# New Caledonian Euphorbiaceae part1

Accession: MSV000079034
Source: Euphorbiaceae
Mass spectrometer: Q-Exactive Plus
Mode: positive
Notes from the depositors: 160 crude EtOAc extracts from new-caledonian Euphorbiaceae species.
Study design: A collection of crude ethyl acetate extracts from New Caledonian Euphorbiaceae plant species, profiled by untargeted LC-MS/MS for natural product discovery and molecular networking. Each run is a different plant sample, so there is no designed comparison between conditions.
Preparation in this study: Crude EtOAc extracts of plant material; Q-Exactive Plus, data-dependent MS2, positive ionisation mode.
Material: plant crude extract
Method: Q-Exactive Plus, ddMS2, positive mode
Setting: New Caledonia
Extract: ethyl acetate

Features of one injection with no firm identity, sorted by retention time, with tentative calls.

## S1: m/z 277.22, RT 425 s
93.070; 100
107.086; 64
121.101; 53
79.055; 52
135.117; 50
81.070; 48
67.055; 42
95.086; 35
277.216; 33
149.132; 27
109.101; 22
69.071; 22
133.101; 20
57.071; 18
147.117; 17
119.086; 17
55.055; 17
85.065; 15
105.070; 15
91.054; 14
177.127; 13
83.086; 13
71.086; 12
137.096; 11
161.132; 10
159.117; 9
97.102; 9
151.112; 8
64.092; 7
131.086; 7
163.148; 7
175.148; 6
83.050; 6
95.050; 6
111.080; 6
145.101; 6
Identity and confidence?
Fragments with one fitting formula: 71.086 C5H11+, 69.071 C5H9+, 67.055 C5H7+, 57.071 C4H9+, 55.055 C4H7+.

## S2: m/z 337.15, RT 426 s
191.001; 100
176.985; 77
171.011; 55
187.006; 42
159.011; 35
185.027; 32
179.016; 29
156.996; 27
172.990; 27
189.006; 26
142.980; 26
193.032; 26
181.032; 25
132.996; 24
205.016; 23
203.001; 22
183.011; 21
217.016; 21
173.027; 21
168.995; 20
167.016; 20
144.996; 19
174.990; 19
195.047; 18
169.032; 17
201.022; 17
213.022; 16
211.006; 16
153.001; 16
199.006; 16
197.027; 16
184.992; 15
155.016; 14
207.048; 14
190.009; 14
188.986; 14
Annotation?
Not annotated.

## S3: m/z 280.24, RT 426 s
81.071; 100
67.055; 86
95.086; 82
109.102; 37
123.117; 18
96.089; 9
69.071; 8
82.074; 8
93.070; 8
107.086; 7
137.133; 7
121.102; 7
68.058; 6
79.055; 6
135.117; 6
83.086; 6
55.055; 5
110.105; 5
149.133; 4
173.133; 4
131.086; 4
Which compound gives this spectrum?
Fragments with one fitting formula: 123.117 C9H15+, 109.102 C8H13+, 107.086 C8H11+, 95.086 C7H11+, 93.070 C7H9+, 81.071 C6H9+, 69.071 C5H9+, 67.055 C5H7+.

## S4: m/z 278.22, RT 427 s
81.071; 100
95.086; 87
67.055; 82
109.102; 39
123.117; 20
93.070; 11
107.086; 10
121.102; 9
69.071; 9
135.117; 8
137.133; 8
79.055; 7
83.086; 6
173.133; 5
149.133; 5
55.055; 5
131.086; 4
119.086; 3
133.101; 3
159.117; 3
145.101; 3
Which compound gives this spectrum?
Fragments with one fitting formula: 137.133 C10H17+, 123.117 C9H15+, 109.102 C8H13+, 95.086 C7H11+, 83.086 C6H11+, 81.071 C6H9+, 69.071 C5H9+, 67.055 C5H7+.

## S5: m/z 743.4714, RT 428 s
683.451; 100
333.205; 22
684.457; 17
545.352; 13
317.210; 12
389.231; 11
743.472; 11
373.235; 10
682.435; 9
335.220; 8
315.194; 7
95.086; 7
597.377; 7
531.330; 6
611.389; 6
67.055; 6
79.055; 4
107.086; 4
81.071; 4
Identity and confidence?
Fragments with one fitting formula: 95.086 C7H11+, 67.055 C5H7+.

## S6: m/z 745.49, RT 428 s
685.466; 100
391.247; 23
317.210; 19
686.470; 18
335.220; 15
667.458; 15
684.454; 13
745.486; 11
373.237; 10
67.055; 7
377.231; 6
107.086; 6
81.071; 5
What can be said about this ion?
Fragments with one fitting formula: 107.086 C8H11+, 81.071 C6H9+, 67.055 C5H7+.

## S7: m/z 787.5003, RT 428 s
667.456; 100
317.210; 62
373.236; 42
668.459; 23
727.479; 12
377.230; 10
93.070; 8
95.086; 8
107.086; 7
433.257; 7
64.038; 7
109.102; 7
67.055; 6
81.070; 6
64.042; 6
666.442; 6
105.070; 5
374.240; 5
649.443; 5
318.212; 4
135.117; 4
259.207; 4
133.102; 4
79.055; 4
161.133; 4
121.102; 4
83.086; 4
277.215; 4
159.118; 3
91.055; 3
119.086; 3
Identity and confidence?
Fragments with one fitting formula: 109.102 C8H13+, 107.086 C8H11+, 105.070 C8H9+, 95.086 C7H11+, 93.070 C7H9+, 81.070 C6H9+, 67.055 C5H7+.

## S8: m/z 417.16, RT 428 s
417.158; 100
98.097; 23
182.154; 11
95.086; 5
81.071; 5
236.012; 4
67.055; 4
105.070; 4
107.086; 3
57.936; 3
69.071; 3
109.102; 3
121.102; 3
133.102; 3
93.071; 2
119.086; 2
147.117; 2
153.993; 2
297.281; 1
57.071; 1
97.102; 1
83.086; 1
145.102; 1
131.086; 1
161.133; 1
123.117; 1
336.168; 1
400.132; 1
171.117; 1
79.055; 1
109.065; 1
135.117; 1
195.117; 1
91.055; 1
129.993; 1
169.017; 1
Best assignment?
Fragments with one fitting formula: 109.102 C8H13+, 107.086 C8H11+, 105.070 C8H9+, 98.097 C6H12N+, 95.086 C7H11+, 81.071 C6H9+, 69.071 C5H9+, 67.055 C5H7+.

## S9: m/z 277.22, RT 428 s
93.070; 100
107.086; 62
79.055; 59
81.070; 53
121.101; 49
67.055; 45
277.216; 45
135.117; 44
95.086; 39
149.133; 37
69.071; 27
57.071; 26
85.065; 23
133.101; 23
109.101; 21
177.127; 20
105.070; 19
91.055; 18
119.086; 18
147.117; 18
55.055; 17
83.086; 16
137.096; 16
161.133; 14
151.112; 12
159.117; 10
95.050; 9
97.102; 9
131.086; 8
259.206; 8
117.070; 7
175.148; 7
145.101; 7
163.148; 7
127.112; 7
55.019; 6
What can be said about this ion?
Fragments with one fitting formula: 69.071 C5H9+, 67.055 C5H7+, 57.071 C4H9+, 55.055 C4H7+, 55.019 C3H3O+.

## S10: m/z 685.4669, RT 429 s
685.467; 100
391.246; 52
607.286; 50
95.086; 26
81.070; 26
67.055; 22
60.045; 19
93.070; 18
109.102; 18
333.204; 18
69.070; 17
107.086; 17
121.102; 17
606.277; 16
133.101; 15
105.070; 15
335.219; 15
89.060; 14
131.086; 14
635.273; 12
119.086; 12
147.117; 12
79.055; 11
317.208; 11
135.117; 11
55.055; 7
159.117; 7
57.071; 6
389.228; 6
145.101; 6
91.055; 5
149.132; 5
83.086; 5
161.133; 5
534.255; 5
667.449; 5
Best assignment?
Fragments with one fitting formula: 109.102 C8H13+, 107.086 C8H11+, 95.086 C7H11+, 93.070 C7H9+, 81.070 C6H9+, 69.070 C5H9+, 67.055 C5H7+, 60.045 C2H6NO+.

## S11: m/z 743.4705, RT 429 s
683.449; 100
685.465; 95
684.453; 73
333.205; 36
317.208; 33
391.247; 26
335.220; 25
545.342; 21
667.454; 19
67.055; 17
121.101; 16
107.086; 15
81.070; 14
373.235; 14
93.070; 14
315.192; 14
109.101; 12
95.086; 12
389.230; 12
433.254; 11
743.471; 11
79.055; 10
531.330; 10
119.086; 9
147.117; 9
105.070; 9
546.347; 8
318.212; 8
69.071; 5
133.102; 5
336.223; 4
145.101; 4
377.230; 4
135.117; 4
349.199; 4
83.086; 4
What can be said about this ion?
Fragments with one fitting formula: 119.086 C9H11+, 109.101 C8H13+, 107.086 C8H11+, 95.086 C7H11+, 93.070 C7H9+, 81.070 C6H9+, 79.055 C6H7+, 67.055 C5H7+.

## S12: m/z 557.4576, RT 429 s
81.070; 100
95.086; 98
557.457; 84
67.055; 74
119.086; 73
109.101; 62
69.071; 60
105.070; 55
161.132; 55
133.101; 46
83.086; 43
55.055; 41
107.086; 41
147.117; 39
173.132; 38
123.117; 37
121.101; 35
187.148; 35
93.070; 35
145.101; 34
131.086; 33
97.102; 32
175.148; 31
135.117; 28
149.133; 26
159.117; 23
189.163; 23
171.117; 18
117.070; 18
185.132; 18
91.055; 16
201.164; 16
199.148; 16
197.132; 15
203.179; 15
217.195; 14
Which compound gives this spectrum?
Fragments with one fitting formula: 161.132 C12H17+, 119.086 C9H11+, 109.101 C8H13+, 105.070 C8H9+, 95.086 C7H11+, 81.070 C6H9+, 69.071 C5H9+, 67.055 C5H7+.

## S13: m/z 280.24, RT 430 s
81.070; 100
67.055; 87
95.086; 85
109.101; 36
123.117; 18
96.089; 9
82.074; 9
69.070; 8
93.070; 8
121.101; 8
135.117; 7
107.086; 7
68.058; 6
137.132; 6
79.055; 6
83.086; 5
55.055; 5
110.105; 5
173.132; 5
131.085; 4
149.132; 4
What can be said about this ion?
Fragments with one fitting formula: 123.117 C9H15+, 109.101 C8H13+, 107.086 C8H11+, 95.086 C7H11+, 93.070 C7H9+, 81.070 C6H9+, 69.070 C5H9+, 67.055 C5H7+.

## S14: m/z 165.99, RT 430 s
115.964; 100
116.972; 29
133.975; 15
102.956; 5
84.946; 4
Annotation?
Likely inorganic or metal-containing ion. Confidence 0.80.

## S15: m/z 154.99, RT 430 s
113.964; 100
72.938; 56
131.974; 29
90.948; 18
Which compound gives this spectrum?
Likely inorganic or metal-containing ion. Confidence 0.80.

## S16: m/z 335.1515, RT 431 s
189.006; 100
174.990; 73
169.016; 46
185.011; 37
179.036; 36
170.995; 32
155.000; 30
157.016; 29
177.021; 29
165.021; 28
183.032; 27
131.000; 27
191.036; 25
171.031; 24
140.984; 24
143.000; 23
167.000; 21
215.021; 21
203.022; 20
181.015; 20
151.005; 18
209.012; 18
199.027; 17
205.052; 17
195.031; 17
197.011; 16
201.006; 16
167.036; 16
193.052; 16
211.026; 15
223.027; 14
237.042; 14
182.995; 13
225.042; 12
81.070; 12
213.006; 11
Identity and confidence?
Likely nickel adduct ion: NiC16H27N3O+. Confidence 0.84.
